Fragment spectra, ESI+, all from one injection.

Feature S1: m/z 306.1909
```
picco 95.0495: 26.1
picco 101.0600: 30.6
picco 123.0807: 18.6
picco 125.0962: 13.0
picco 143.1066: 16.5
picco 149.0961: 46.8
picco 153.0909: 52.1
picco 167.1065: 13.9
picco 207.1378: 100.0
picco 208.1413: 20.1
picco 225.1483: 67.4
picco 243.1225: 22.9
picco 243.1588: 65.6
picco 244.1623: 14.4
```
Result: Likely formula C14H24O6 ([M+NH4]+, ion C14H28NO6+). (p = 0.89). It comes off at 2.4 min.
Assigned peaks: 95.0495: C6H7O+; 101.0600: C5H9O2+; 123.0807: C8H11O+; 125.0962: C8H13O+; 143.1066: C8H15O2+; 149.0961: C10H13O+; 153.0909: C9H13O2+; 167.1065: C10H15O2+; 207.1378: C13H19O2+ loss of CH9NO4; 225.1483: C13H21O3+ loss of CH7NO3; 243.1225: C12H19O5+ loss of C2H9NO; 243.1588: C13H23O4+ loss of CH5NO2

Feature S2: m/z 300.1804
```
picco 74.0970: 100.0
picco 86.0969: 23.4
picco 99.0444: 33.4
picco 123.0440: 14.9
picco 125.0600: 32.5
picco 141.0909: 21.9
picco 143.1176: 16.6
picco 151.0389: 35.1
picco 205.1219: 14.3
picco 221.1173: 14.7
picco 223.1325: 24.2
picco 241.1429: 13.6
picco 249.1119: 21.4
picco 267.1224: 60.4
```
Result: Ion formula probably C15H26NO5+. (p = 0.77). It comes off at 2.6 min.
Assigned peaks: 74.0970: C4H12N+; 86.0969: C5H12N+; 99.0444: C5H7O2+; 123.0440: C7H7O2+; 125.0600: C7H9O2+; 141.0909: C8H13O2+; 151.0389: C8H7O3+; 205.1219: C13H17O2+ loss of C2H9NO3; 221.1173: C13H17O3+ loss of C2H9NO2; 223.1325: C13H19O3+ loss of C2H7NO2; 241.1429: C13H21O4+ loss of C2H5NO

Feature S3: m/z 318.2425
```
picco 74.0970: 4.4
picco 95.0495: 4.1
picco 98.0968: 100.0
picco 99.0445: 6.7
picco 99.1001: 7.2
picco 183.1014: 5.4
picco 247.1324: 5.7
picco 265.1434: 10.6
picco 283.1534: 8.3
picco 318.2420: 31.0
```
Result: Likely formula C20H31NO2 ([M+H]+, ion C20H32NO2+). (p = 0.86). It comes off at 2.7 min.
Assigned peaks: 74.0970: C4H12N+; 95.0495: C6H7O+; 98.0968: C6H12N+; 99.0445: C5H7O2+; 318.2420: C20H32NO2+ (precursor)
Chance of each structure for C20H31NO2 [M+H]+: Oc1ccccc1C(O)(CCN1CCCCC1)C1CCCCC1 (in silico): 5%; C=C1CCCC2(C)CC3OC(=O)C(CN4CCCCC4)C3CC12: 5%; OC1CCCC(C(O)(CCN2CCCCC2)c2ccccc2)C1: 4%; none of these: 86%

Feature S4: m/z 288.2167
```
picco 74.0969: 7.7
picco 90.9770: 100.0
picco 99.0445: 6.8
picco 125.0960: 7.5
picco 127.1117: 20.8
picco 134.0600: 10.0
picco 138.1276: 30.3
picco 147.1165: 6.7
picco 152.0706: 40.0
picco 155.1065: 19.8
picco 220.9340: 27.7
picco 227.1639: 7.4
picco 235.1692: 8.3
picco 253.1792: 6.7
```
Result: Ion formula C15H30NO4+; adduct and structure open. Some main peaks are unassigned, so the spectrum may be mixed. It comes off at 3.6 min.

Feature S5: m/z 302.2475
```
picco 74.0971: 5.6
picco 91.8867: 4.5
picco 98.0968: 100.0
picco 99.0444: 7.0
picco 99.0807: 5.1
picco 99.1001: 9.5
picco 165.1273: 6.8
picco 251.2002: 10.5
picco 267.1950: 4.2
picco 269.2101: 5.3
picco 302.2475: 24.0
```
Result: Tentatively OC(CCN1CCCCC1)(c1ccccc1)C1CCCCC1 (C20H31NO, [M+H]+). (p = 0.56). It comes off at 3.7 min.
Assigned peaks: 74.0971: C4H12N+; 98.0968: C6H12N+; 99.0807: C6H11O+; 165.1273: C11H17O+; 302.2475: C20H32NO+ (precursor)
Chance of each structure: OC(CCN1CCCCC1)(c1ccccc1)C1CCCCC1 as [M+H]+: 56%; C[N+]1(CCC(O)(c2ccccc2)C2CCCCC2)CCCC1 as [M]+: 4%; none of these: 40%

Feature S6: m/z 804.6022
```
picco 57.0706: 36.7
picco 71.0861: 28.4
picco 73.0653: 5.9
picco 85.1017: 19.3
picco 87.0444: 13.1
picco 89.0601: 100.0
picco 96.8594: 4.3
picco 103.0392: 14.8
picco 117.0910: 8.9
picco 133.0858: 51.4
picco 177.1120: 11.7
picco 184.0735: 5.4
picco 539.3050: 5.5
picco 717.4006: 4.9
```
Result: [M+NH4]+ of C40H82O14; a weak lead is CCCCCCCCCCCCCCOCCOCCOCCOCCOCCOCCOCCOCCOCCOCCOCCOCCOCCO or something close to it. (p = 0.51). It comes off at 6.1 min.
Assigned peaks: 57.0706: C4H9+; 71.0861: C5H11+; 73.0653: C4H9O+; 85.1017: C6H13+; 87.0444: C4H7O2+; 89.0601: C4H9O2+; 103.0392: C4H7O3+; 117.0910: C6H13O2+; 133.0858: C6H13O3+; 177.1120: C8H17O4+
Chance of each structure for C40H82O14 [M+NH4]+: CCCCCCCCCCCCCCOCCOCCOCCOCCOCCOCCOCCOCCOCCOCCOCCOCCOCCO: 51%; none of these: 49%

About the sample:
Source: Homo sapiens
Instrument: Q Exactive
Study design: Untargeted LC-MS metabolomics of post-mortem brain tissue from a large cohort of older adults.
This injection: material: brain tissue
Data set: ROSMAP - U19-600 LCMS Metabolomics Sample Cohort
